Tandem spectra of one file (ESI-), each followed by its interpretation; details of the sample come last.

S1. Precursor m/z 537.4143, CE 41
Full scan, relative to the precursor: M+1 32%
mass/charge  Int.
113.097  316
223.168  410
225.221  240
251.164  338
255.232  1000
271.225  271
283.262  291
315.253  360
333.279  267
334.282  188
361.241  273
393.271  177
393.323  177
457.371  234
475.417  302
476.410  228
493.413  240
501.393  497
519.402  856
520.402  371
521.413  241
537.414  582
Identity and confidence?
Precursor loses H2O to 519.402, 2 H2O to 501.393. Fragments with one fitting formula: 113.097 C7H13O-. No formula scored well. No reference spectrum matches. It comes off at 584 s.

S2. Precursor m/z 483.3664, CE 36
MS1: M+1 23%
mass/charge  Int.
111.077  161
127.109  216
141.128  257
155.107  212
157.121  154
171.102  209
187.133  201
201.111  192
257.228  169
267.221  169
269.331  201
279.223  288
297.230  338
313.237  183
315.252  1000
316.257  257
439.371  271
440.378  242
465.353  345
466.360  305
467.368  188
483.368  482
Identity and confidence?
Ion formula probably C28H51O6-. It comes off at 567 s.

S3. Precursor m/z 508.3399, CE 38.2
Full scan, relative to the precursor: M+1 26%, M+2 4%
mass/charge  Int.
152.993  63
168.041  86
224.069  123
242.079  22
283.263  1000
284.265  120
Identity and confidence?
Tentatively CCCCCCCCCCCCCCCCCC(=O)OCC(O)COP(=O)(O)OCCN(C)C or a related isomer (C25H52NO7P, [M-H]-). Likely class: Glycerophospholipids. It comes off at 580 s.
Possible structures for C25H52NO7P [M-H]- (probability): CCCCCCCCCCCCCCCCCC(=O)OCC(O)COP(=O)(O)OCCN(C)C (29%); not listed (71%)
Peak assignments: 283.263 C18H35O2-; 168.041 C4H11NO4P-

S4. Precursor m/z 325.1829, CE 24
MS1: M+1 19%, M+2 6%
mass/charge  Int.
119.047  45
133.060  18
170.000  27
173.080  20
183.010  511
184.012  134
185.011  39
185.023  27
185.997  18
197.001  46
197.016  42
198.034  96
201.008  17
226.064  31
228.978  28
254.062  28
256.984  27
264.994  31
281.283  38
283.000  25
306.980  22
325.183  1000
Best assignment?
Ion formula probably C18H29O3S-. It comes off at 564 s.
Possible structures for C18H30O3S [M-H]- (probability): 4-dodecan-3-ylbenzenesulfonic acid, CCCCCCCCCC(CC)c1ccc(S(=O)(=O)O)cc1 (13%); 4-dodecan-5-ylbenzenesulfonic acid, CCCCCCCC(CCCC)c1ccc(S(=O)(=O)O)cc1 (3%); not listed (84%)
Peak assignments: 325.183 precursor; 198.034 C9H10O3S-•; 183.010 C8H7O3S-

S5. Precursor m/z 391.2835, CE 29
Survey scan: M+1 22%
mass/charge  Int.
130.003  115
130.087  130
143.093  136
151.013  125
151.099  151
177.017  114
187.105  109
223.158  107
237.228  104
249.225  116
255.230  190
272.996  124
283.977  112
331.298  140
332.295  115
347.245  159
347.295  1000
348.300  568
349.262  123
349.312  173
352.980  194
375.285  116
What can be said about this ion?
Ion formula probably C24H39O4-. Much of the strong signal is not assigned to this ion. It comes off at 564 s.

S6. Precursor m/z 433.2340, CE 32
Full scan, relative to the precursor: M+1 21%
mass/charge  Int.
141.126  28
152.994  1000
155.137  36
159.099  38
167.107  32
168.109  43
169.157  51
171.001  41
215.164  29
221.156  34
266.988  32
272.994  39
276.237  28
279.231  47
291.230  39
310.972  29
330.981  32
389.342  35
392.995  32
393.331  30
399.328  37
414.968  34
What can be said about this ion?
A weak lead: LPA 18:2, C21H39O7P, [M-H]-. It comes off at 570 s.
Peak assignments: 279.231 C18H31O2-; 152.994 C3H6O5P-

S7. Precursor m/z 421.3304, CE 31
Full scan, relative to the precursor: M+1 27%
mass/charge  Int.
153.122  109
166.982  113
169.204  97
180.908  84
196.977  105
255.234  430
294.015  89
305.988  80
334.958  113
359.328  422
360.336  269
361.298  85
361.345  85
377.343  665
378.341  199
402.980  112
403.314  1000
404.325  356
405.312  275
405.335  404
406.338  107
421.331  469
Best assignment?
Ion formula probably C26H45O4-. It comes off at 586 s.

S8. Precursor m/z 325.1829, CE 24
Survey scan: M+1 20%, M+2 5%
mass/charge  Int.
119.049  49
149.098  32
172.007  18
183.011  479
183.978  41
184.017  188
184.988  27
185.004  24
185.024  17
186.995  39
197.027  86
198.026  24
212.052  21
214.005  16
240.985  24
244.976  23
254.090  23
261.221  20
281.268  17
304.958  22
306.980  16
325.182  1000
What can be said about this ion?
Tentatively 4-dodecan-6-ylbenzenesulfonic acid, CCCCCCC(CCCCC)c1ccc(S(=O)(=O)O)cc1 or a related isomer (C18H30O3S, [M-H]-). Likely class: Benzene and substituted derivatives. This scan alone may not settle the call. It comes off at 573 s.
Possible structures for C18H30O3S [M-H]- (probability): 4-dodecan-3-ylbenzenesulfonic acid, CCCCCCCCCC(CC)c1ccc(S(=O)(=O)O)cc1 (30%); 4-dodecan-2-ylbenzenesulfonic acid, CCCCCCCCCCC(C)c1ccc(S(=O)(=O)O)cc1 (8%); 4-dodecan-6-ylbenzenesulfonic acid, CCCCCCC(CCCCC)c1ccc(S(=O)(=O)O)cc1 (3%); 4-(4,6,8-trimethylnonan-3-yl)benzenesulfonic acid, CCC(c1ccc(S(=O)(=O)O)cc1)C(C)CC(C)CC(C)C (3%); not listed (56%)
Peak assignments: 325.182 precursor; 261.221 C18H29O- loss of O2S; 197.027 C9H9O3S-; 183.011 C8H7O3S-; 119.049 C8H7O-

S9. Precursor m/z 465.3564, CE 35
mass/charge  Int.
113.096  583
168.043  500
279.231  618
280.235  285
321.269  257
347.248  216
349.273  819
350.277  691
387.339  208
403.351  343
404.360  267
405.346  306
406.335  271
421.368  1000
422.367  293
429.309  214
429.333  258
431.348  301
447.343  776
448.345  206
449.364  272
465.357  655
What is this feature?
Ion formula probably C28H49O5-. This scan alone may not settle the call. Much of the strong signal is not assigned to this ion. It comes off at 573 s.

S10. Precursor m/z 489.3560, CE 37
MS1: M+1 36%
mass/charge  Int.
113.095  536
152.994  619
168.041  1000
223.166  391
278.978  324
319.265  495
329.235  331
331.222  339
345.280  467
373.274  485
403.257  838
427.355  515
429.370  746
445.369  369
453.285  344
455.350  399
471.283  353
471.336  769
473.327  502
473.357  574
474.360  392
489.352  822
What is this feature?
Ion formula probably C30H49O5-. This scan alone may not settle the call. Much of the strong signal is not assigned to this ion. It comes off at 575 s.

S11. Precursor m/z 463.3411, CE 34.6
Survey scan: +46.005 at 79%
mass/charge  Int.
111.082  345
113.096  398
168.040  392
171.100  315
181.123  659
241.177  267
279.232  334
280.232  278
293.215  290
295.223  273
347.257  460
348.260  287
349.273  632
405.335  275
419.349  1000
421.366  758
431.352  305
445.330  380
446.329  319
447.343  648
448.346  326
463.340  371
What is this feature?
Ion formula probably C28H47O5-. Much of the strong signal is not assigned to this ion. It comes off at 572 s.

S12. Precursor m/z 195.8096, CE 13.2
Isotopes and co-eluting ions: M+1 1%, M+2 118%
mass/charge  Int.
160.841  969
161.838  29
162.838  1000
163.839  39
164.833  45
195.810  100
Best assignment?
Reads as inorganic or metal-containing ion. It comes off at 581 s.

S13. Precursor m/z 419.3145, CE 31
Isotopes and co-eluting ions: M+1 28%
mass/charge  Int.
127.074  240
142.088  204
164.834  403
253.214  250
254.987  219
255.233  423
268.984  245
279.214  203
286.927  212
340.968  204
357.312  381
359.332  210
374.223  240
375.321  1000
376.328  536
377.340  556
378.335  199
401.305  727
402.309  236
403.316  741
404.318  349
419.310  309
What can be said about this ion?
Ion formula C26H43O4-; adduct and structure open. Much of the strong signal is not assigned to this ion. It comes off at 578 s.

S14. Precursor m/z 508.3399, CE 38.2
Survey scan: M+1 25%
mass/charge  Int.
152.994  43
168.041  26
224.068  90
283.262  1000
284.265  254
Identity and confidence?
Candidate ion formulas, none certain: C25H51NO7P- (73% of fragment height). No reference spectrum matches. It comes off at 572 s.

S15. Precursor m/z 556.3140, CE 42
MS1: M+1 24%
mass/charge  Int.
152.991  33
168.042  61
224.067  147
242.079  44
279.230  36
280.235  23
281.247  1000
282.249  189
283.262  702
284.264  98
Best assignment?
A weak lead: LPC 18:1, C26H52NO7P, [M+Cl]-. It comes off at 563 s.
Peak assignments: 283.262 C18H35O2-; 281.247 C18H33O2-

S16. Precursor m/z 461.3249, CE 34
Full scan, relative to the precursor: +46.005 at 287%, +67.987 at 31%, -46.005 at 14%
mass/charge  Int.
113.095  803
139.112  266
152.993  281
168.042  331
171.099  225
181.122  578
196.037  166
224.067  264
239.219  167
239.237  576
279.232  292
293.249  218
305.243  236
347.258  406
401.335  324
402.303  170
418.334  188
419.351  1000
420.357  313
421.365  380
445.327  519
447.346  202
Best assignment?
Ion formula probably C28H45O5-. It comes off at 562 s.

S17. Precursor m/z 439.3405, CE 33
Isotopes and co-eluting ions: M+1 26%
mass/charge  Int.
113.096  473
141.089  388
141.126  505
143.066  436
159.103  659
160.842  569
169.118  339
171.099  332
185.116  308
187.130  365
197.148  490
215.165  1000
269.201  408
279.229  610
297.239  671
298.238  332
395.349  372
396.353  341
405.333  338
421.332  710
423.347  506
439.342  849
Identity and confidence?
Ion formula probably C26H47O5-. This ion alone may not settle the call. Much of the strong signal is not assigned to this ion. It comes off at 581 s.

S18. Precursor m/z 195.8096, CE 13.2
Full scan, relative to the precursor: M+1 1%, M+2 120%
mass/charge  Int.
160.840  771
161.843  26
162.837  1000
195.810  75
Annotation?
Reads as inorganic or metal-containing ion. It comes off at 564 s.

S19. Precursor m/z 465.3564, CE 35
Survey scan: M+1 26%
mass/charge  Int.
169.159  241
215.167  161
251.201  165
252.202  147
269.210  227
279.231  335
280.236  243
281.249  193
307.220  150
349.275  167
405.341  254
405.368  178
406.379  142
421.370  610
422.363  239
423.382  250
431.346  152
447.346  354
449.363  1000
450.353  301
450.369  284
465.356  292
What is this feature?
Ion formula probably C28H49O5-. It comes off at 588 s.

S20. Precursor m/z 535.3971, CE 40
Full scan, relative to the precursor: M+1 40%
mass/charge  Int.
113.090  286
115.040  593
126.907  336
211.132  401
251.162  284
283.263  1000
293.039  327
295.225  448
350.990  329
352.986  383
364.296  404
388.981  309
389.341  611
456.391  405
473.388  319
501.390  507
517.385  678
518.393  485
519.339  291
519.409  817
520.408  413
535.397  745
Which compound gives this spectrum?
Ion formula probably C32H55O6-. It comes off at 577 s.

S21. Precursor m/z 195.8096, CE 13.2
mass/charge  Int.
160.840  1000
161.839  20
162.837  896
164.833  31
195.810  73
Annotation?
Reads as inorganic or metal-containing ion. It comes off at 588 s.

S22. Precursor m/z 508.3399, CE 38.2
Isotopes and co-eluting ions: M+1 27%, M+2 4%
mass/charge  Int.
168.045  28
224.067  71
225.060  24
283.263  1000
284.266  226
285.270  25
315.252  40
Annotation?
Ion formula probably C25H51NO7P-. This ion alone may not settle the call. It comes off at 588 s.
Peak assignments: 315.252 C18H35O4-; 283.263 C18H35O2-; 224.067 C7H15NO5P-

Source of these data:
Source: Homo sapiens
Mass spectrometer: Agilent 6550 QTOF
Preparation in this study: Chloroform-methanol (2:1) extraction split into aqueous and organic fractions, reconstituted in methanol-water with reserpine internal standard; HILIC and RPLC on Agilent 6550 Q-TOF, positive and negative ionization.
Sample metadata: method: RPLC negative mode; material: follicular fluid; fertility status: Control; sample source: Follicular fluid
Dataset: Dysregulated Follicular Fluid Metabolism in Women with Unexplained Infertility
